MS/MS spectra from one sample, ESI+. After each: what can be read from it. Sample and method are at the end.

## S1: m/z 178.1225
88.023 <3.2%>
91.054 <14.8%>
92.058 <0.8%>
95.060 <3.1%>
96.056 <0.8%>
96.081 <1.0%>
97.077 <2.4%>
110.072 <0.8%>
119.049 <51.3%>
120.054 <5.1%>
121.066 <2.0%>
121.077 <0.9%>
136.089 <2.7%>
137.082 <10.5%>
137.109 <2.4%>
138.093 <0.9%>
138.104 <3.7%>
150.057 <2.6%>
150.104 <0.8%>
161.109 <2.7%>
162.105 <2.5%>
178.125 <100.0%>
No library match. Ranked ion formulas (unconfirmed): C11H16NO+, score 0.53. Top candidate: [M+H]+ of C11H15NO. If C11H16NO+: fragment formulas: 119.049 C8H7O+, 91.054 C7H7+. Mass differences fit C3H9N to 119.049. Retention 6.4 min.

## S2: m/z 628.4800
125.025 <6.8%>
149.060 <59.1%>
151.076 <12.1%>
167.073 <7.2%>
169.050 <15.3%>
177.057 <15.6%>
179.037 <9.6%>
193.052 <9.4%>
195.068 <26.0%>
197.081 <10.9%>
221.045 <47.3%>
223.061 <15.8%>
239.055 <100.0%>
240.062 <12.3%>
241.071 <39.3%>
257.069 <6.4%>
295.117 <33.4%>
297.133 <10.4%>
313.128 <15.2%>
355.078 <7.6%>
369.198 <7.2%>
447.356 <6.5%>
Tentative composition C35H66NO8+. Retention 6.4 min.
Peak formulas, by exact mass: 313.128: C15H21O7+ | 297.133: C15H21O6+ | 295.117: C15H19O6+ | 241.071: C11H13O6+ | 240.062: C11H12O6+• | 239.055: C11H11O6+ | 223.061: C11H11O5+ | 221.045: C11H9O5+ | 197.081: C10H13O4+ | 195.068: C13H9NO+• | 177.057: C13H7N+• | 169.050: C8H9O4+ | 151.076: C9H11O2+ | 149.060: C9H9O2+

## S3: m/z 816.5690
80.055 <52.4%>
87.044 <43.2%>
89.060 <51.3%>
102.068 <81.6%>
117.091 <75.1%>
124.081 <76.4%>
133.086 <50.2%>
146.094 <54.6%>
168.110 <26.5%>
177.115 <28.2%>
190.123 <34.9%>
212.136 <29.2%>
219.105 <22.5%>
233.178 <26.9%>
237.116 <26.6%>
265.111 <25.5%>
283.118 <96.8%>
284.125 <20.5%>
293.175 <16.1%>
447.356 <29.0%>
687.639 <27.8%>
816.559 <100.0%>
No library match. No confident formula. Retention 6.4 min.

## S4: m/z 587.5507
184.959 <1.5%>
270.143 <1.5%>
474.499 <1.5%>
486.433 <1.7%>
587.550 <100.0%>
Ion formula C36H72N2NaO2+; adduct and structure open. This ion alone may not settle the call. Retention 6.4 min.

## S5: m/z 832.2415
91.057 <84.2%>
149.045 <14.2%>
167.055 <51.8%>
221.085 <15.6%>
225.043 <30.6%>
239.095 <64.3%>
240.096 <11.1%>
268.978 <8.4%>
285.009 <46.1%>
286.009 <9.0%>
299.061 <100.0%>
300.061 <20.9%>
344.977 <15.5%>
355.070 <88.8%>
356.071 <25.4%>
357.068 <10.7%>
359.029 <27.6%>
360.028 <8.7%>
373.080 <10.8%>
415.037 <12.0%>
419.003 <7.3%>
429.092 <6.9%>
Likely siloxane background ion. Retention 6.3 min.

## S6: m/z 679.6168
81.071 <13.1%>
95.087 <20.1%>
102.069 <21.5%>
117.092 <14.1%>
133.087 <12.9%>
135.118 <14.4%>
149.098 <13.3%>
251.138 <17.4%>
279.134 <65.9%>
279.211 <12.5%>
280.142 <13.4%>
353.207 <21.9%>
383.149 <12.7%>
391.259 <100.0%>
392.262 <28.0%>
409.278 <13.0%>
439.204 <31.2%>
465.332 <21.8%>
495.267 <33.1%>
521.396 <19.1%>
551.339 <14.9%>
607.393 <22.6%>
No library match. No confident formula. Retention 6.3 min.

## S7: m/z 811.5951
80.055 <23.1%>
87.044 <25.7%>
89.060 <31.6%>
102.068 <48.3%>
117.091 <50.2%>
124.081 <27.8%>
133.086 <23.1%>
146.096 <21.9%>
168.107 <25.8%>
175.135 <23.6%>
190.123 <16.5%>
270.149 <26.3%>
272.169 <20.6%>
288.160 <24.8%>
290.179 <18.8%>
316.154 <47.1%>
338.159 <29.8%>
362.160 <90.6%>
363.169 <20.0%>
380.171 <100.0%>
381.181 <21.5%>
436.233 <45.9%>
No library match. No confident formula. Retention 6.4 min.

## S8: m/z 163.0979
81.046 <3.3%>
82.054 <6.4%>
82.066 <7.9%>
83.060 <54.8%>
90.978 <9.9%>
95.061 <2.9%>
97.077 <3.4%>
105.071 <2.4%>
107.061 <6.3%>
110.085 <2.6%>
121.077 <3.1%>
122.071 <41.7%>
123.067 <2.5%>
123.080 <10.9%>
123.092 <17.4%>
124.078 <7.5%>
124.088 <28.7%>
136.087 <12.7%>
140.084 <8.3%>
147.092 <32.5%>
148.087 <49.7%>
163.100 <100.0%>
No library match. Ranked ion formulas (unconfirmed): C8H11N4+, score 0.73. If C8H11N4+: assigned ions: 136.087 C7H10N3+, 123.092 C7H11N2+, 123.067 C5H7N4+, 122.071 C6H8N3+, 121.077 C7H9N2+, 107.061 C6H7N2+, 97.077 C5H9N2+, 95.061 C5H7N2+, 83.060 C4H7N2+, 82.066 C5H8N+, 81.046 C4H5N2+. Mass differences fit HCN to 136.087. Retention 6.4 min.

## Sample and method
Sample origin: Zea mays
Mass spectrometer: Q-Exactive
Preparation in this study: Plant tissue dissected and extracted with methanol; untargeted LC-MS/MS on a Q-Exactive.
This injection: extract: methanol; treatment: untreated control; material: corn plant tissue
Study: Corn-Bacillus Interaction V
Tags: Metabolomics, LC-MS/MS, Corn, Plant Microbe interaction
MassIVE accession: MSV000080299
